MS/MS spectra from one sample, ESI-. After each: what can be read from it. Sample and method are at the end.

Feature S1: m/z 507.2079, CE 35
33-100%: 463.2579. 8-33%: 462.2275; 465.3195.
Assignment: The ion is C22H35O13-. A better scan would help confirm this. Much of the strong signal is not assigned to this ion. Retention 37.4 min.

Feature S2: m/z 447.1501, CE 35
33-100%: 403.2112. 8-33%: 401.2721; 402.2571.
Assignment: Tentative composition C19H27O12-. A better scan would help confirm this. Much of the strong signal is not assigned to this ion. Retention 37.2 min.

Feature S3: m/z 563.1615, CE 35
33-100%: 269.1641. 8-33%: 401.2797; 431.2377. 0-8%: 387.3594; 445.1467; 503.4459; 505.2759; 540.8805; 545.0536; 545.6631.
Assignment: Tentative composition C23H31O16-. A better scan would help confirm this. Much of the strong signal is not assigned to this ion. Retention 36.7 min.

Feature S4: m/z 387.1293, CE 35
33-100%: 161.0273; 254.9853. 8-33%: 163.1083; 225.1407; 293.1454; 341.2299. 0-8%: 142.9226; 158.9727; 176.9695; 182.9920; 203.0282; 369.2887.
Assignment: Tentative composition C17H23O10-. This ion alone may not settle the call. Much of the strong signal is not assigned to this ion. Retention 36.4 min.

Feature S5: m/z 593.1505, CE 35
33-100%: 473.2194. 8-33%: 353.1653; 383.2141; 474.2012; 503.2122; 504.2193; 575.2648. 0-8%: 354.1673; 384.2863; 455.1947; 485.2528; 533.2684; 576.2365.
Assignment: Tentative composition C27H29O15-. A better scan would help confirm this. Much of the strong signal is not assigned to this ion. Retention 36.7 min.

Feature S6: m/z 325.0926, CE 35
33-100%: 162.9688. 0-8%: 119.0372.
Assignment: Tentative composition C15H17O8-. A better scan would help confirm this. Much of the strong signal is not assigned to this ion. Retention 35.8 min.

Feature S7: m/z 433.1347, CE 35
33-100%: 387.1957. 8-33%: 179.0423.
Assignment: Tentative composition C18H25O12-. A better scan would help confirm this. Much of the strong signal is not assigned to this ion. The spectrum may be mixed. Retention 36.4 min.

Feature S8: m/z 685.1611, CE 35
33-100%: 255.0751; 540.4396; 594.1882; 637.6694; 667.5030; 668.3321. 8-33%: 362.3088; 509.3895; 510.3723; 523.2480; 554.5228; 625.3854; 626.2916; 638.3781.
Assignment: Tentative composition C29H33O19-. Much of the strong signal is not assigned to this ion. Retention 36.5 min.

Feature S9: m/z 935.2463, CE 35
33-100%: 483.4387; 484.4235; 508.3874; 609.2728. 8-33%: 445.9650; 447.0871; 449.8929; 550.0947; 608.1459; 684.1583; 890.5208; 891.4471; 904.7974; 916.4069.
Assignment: Tentative composition C42H47O24-. Much of the strong signal is not assigned to this ion. Retention 36.1 min.

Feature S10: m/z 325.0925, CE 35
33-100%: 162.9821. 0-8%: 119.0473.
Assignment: Tentative composition C15H17O8-. A better scan would help confirm this. Much of the strong signal is not assigned to this ion. Retention 35.8 min.

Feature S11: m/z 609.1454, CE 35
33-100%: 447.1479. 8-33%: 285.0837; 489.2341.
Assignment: Tentative composition C27H29O16-. A better scan would help confirm this. Retention 36.1 min.

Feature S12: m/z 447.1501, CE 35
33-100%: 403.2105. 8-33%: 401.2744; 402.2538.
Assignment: Tentative composition C19H27O12-. A better scan would help confirm this. Much of the strong signal is not assigned to this ion. Retention 37.2 min.

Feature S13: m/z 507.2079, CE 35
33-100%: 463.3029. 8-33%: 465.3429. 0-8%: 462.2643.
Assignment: The ion is C22H35O13-. A better scan would help confirm this. Much of the strong signal is not assigned to this ion. Retention 37.5 min.

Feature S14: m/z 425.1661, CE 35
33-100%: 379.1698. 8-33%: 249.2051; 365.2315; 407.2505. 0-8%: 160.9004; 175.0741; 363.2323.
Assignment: The ion is C17H29O12-. A better scan would help confirm this. Much of the strong signal is not assigned to this ion. Retention 35.9 min.

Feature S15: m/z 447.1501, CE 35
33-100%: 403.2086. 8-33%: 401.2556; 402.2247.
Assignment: Tentative composition C19H27O12-. A better scan would help confirm this. Much of the strong signal is not assigned to this ion. Retention 37.2 min.

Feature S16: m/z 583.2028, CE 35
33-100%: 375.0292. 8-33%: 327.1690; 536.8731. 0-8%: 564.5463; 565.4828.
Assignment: Tentative composition C27H35O14-. A better scan would help confirm this. Much of the strong signal is not assigned to this ion. Retention 37.5 min.

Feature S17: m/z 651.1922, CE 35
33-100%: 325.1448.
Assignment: Tentative composition C30H35O16-. (p = 0.86). Retention 35.8 min.
Assigned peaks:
- 325.1448 C20H21O4-

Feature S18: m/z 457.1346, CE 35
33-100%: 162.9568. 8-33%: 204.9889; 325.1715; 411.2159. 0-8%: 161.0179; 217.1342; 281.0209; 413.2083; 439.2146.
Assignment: The ion is C20H25O12-. A better scan would help confirm this. Much of the strong signal is not assigned to this ion. Retention 36.2 min.

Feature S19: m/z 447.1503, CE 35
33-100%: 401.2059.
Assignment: Tentative composition C19H27O12-. A better scan would help confirm this. Much of the strong signal is not assigned to this ion. Retention 37.0 min.

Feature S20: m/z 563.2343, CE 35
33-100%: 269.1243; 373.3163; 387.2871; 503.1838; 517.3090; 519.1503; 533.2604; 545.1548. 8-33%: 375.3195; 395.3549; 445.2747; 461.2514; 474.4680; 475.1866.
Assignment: Tentative composition C25H39O14-. A better scan would help confirm this. Much of the strong signal is not assigned to this ion. Retention 37.5 min.

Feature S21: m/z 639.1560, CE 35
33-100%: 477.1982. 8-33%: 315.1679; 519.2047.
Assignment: Tentative composition C28H31O17-. This ion alone may not settle the call. Much of the strong signal is not assigned to this ion. Retention 36.5 min.

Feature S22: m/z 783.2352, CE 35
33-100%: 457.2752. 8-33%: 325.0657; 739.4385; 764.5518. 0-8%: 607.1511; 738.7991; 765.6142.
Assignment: Tentative composition C35H43O20-. (p = 0.57). Retention 35.9 min.

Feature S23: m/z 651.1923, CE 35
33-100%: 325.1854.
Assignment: Tentative composition C30H35O16-. Retention 36.3 min.

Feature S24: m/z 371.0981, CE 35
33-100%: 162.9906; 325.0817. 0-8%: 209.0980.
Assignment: Tentative composition C16H19O10-. This ion alone may not settle the call. Much of the strong signal is not assigned to this ion. Retention 35.8 min.

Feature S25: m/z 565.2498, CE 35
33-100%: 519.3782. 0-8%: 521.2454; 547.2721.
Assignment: Tentative composition C25H41O14-. A better scan would help confirm this. Much of the strong signal is not assigned to this ion. Retention 37.3 min.

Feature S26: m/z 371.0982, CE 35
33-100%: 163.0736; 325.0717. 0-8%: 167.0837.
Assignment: Tentative composition C16H19O10-. This ion alone may not settle the call. Much of the strong signal is not assigned to this ion. Retention 36.2 min.

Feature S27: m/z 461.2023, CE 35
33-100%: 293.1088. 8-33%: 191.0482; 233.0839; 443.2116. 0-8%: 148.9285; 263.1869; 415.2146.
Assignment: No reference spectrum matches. Ranked ion formulas (unconfirmed): C23H30FN4O3S- 0.20. Retention 36.8 min.

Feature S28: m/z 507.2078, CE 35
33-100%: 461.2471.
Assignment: The ion is C22H35O13-. A better scan would help confirm this. Much of the strong signal is not assigned to this ion. Retention 37.3 min.

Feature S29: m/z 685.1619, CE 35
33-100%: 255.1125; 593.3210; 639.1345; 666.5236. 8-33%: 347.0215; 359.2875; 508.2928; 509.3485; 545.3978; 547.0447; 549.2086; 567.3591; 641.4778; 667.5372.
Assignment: Tentative composition C29H33O19-. This ion alone may not settle the call. Much of the strong signal is not assigned to this ion. Retention 36.9 min.

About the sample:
Listed for the study as a whole: Petroselinum crispum, blank sample
Instrument: LTQ-FT (Thermo Fisher Scientific)
This injection: organism: Petroselinum crispum; cultivar: Paramount; treatment: cultivation shelf grown
Data set: LC-MS analysis of parsley
Accession: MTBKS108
